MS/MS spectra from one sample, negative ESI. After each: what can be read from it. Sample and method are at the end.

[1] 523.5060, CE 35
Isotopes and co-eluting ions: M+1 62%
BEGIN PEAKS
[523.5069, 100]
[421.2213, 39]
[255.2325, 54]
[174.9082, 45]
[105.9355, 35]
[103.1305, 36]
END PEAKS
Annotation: Ion formula C34H67O3-; adduct and structure open. This scan alone may not settle the call. Some main peaks are unassigned, so the spectrum may be mixed. Elutes at 8.1 min.

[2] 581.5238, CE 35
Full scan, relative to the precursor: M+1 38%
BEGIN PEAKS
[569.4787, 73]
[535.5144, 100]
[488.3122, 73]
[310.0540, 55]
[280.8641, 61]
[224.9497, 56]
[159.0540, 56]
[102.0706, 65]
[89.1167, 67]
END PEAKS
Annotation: Ion formula C35H69N2O4-; adduct and structure open. This scan alone may not settle the call. Some main peaks are unassigned, so the spectrum may be mixed. Elutes at 8.0 min.

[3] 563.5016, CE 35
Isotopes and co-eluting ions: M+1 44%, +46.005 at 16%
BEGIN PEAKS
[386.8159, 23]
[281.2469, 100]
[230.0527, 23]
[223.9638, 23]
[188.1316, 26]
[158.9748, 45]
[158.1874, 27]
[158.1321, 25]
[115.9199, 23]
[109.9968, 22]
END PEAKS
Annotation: Ion formula C36H67O4-; adduct and structure open. This scan alone may not settle the call. Some main peaks are unassigned, so the spectrum may be mixed. Elutes at 8.0 min.

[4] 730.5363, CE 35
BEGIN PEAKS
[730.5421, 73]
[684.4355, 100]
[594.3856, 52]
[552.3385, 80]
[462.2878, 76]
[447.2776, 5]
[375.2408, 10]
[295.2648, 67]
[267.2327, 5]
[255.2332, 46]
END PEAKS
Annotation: Ion formula probably C40H77NO8P-. Some main peaks are unassigned, so the spectrum may be mixed. The spectrum may be mixed. Elutes at 8.2 min.

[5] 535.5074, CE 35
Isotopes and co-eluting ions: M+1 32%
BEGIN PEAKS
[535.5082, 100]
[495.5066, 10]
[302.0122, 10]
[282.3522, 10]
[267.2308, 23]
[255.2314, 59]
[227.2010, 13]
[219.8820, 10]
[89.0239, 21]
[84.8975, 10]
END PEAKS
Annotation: Tentative formulas, best first: C35H67O3- (38% of fragment height). Elutes at 8.0 min.

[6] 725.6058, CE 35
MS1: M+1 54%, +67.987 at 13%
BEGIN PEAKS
[725.6118, 100] [C47H81O5- precursor]
[467.0969, 14]
[381.2260, 11]
[279.2333, 52] [C18H31O2-]
[211.1342, 12] [C12H19O3-]
[184.8747, 11]
[131.9457, 11]
END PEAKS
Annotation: Ion formula probably C47H81O5-. Elutes at 7.9 min.

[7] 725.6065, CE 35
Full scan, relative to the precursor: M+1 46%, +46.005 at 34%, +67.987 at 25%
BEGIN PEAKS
[725.6113, 100] [C47H81O5- precursor]
[653.5894, 7] [C44H77O3- loss of C3H4O2]
[507.6636, 6]
[388.2989, 6]
[279.2335, 92] [C18H31O2-]
[214.1306, 5]
[198.8016, 6]
[169.1466, 7]
END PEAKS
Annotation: Ion formula probably C47H81O5-. Elutes at 8.0 min.

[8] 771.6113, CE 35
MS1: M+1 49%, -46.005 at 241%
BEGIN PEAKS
[747.3792, 1]
[742.2375, 1]
[741.1113, 1]
[725.6054, 100] [C47H81O5- loss of CH2O2]
[707.5985, 2]
[653.5846, 7] [C44H77O3-]
[387.2873, 3]
[298.9682, 1]
[279.2312, 11] [C18H31O2-]
[225.1392, 1]
END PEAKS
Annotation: Ion formula probably C48H83O7-. This ion alone may not settle the call. Elutes at 8.1 min.

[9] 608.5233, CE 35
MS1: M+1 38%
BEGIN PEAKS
[562.5189, 100] [C36H68NO3- loss of CH2O2]
[306.2789, 17] [C20H36NO-]
[304.1690, 21]
[245.7892, 13]
[233.0336, 14]
[196.1250, 16]
[93.8609, 14]
END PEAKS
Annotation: Ion formula probably C37H70NO5-. Elutes at 8.0 min.

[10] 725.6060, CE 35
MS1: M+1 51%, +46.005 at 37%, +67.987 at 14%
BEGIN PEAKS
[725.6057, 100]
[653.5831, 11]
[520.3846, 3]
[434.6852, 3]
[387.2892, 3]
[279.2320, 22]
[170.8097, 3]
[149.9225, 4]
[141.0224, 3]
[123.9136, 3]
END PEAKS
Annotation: Tentative formulas, best first: C42H81N2O7- (51% of fragment height). Elutes at 8.1 min.

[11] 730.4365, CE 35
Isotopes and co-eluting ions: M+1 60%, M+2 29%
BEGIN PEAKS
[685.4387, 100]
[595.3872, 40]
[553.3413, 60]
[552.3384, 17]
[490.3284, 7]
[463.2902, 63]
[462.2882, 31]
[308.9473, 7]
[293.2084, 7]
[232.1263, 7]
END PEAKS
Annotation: Tentative formulas, best first: C41H66NO6P2- (96% of fragment height). Elutes at 8.0 min.

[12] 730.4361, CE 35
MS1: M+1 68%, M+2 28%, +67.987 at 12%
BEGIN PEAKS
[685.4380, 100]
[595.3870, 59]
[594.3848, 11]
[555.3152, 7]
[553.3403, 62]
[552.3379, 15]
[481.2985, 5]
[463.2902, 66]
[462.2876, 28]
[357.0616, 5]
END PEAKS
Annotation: Tentative formulas, best first: C37H64NO13- (79% of fragment height). Elutes at 8.0 min.

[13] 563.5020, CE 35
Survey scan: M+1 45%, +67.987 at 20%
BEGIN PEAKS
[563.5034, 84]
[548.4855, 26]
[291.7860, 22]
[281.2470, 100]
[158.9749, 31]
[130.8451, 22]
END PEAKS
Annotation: Ion formula probably C36H67O4-. Elutes at 7.9 min.

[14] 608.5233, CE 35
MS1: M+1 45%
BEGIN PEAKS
[604.9060, 8]
[562.5183, 100] [C36H68NO3- loss of CH2O2]
[562.2296, 8]
[494.7193, 7]
[306.2788, 23] [C20H36NO-]
[295.8875, 6]
[272.7709, 9]
[225.0745, 7] [C11H13O5-]
[77.9080, 7]
END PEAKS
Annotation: Ion formula probably C37H70NO5-. Elutes at 7.9 min.

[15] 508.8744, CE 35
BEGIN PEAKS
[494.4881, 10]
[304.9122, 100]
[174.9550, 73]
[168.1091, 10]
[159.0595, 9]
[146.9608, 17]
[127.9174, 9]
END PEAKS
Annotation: Reads as inorganic or metal-containing ion. The spectrum may be mixed. Elutes at 8.0 min.

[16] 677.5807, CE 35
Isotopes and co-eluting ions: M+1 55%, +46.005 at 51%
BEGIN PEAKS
[677.5825, 61] [C41H77N2O5- precursor]
[599.0039, 16]
[399.9428, 17]
[395.3258, 100] [C23H43N2O3-]
[367.8057, 16]
[358.4099, 17]
[351.3371, 21] [C22H43N2O-]
[268.2029, 15]
[131.0821, 20] [C5H11N2O2-]
[97.9743, 15]
END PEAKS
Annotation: [M-H]- of C41H78N2O5; a weak lead is CCCCCCCCC=CCCCCCCCC(=O)OC(CCCCCCCCC)CCCCCCCC(=O)NC(CCCN)C(=O)O or something close to it. Elutes at 7.9 min.
Candidates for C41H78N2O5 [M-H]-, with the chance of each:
  CCCCCCCCC=CCCCCCCCC(=O)OC(CCCCCCCCC)CCCCCCCC(=O)NC(CCCN)C(=O)O: 0.60
  other: 0.40

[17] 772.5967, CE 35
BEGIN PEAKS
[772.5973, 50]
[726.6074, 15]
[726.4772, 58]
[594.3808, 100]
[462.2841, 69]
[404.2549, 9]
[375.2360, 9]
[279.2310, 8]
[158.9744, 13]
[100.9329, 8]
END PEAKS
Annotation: Ion formula C43H82NO10-; adduct and structure open. Some main peaks are unassigned, so the spectrum may be mixed. The spectrum may be mixed. Elutes at 7.9 min.

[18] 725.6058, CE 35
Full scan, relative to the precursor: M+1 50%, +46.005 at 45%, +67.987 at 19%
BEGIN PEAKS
[725.6056, 100] [C47H81O5- precursor]
[653.5853, 6] [C44H77O3- loss of C3H4O2]
[625.5517, 2] [C42H73O3-]
[552.6454, 1]
[526.0446, 1]
[523.5793, 1] [C36H75O-]
[387.2887, 3] [C25H39O3-]
[279.2319, 18] [C18H31O2-]
[159.9267, 1]
[101.0447, 1]
END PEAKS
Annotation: Ion formula probably C47H81O5-. Elutes at 8.1 min.

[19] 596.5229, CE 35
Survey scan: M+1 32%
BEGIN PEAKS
[550.5182, 100] [C35H68NO3- loss of CH2O2]
[454.7040, 11]
[441.4732, 11]
[344.4055, 13]
[294.2790, 13] [C19H36NO-]
[280.2631, 12] [C18H34NO-]
[251.2367, 12] [C17H31O-]
[181.8502, 11]
[112.8510, 11]
[84.9224, 11]
END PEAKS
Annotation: Ion formula probably C36H70NO5-. Likely class: Sphingolipids. Elutes at 8.0 min.

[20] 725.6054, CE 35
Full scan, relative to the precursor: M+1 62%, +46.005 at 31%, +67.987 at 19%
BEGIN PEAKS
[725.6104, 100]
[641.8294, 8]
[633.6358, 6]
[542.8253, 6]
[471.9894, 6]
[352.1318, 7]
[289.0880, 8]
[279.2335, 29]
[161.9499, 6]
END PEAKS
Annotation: Ion formula probably C47H81O5-. This scan alone may not settle the call. Elutes at 8.2 min.

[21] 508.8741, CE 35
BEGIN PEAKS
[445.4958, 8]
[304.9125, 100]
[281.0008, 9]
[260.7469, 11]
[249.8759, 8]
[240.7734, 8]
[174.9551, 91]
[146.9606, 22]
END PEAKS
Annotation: Reads as inorganic or metal-containing ion. The spectrum may be mixed. Elutes at 8.2 min.

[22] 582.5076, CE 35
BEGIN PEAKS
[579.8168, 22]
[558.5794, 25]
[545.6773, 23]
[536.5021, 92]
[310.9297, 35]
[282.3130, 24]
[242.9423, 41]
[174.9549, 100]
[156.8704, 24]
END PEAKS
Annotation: Ion formula probably C35H68NO5-. Some main peaks are unassigned, so the spectrum may be mixed. The spectrum may be mixed. Elutes at 7.9 min.

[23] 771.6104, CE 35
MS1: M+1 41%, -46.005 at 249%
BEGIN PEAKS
[725.6055, 100] [C47H81O5- loss of CH2O2]
[653.5860, 5] [C44H77O3-]
[620.2553, 2]
[507.2703, 2]
[422.6764, 2]
[414.8296, 1]
[387.2875, 2]
[351.8315, 2]
[279.2310, 37] [C18H31O2-]
[195.7675, 2]
END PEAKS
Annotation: Ion formula probably C48H83O7-. This ion alone may not settle the call. Elutes at 8.0 min.

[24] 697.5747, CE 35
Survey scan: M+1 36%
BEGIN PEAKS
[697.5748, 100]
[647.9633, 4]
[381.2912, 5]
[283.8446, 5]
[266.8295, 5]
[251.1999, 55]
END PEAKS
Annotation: Tentative formulas, best first: C40H77N2O7- (59% of fragment height). Elutes at 8.1 min.

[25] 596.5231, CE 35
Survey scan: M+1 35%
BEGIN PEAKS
[550.5190, 100] [C35H68NO3- loss of CH2O2]
[225.0807, 16]
[208.0054, 14]
[122.0359, 15]
END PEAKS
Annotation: Ion formula probably C36H70NO5-. Likely class: Sphingolipids. Elutes at 8.0 min.

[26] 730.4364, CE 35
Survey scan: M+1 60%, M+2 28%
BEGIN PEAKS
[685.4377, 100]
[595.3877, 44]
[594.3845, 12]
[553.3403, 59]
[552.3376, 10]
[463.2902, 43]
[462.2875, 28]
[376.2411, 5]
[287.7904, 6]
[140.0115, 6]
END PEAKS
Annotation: Tentative formulas, best first: C37H64NO13- (81% of fragment height). Elutes at 8.1 min.

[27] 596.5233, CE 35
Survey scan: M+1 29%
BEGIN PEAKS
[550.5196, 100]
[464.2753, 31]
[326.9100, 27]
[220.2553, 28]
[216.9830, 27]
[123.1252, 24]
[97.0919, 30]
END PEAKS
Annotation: Ion formula probably C36H70NO5-. Some main peaks are unassigned, so the spectrum may be mixed. Elutes at 8.1 min.

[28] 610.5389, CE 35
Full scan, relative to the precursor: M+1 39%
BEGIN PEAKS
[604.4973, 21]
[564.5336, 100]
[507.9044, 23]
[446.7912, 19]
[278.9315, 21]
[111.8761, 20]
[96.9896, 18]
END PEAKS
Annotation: Ion formula probably C37H72NO5-. Some main peaks are unassigned, so the spectrum may be mixed. Elutes at 8.1 min.

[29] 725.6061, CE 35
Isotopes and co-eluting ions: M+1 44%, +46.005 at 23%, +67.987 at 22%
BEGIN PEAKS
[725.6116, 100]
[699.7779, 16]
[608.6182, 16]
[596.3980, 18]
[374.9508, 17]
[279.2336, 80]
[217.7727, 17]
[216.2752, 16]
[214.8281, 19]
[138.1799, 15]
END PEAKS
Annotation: Ion formula probably C47H81O5-. This scan alone may not settle the call. Elutes at 8.0 min.

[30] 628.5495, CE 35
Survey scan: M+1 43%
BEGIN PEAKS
[592.6037, 5]
[582.5443, 100] [C36H72NO4- loss of CH2O2]
[326.3049, 10] [C20H40NO2-]
[254.1720, 4]
[241.2760, 5]
[170.1282, 5]
[154.1391, 4]
[152.1117, 4]
[119.1068, 4] [C6H15O2-]
END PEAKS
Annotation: Ion formula probably C37H74NO6-. Elutes at 8.1 min.

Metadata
Organism: Homo sapiens
Instrument: Obitrap ID-X Tribrid
Method: HILIC, negative ESI, metabolomics
Material: tibial bone
Clinical group: deceased body donor
Decomposition stage: Skeletonised
Time: 219 days post-mortem
Study: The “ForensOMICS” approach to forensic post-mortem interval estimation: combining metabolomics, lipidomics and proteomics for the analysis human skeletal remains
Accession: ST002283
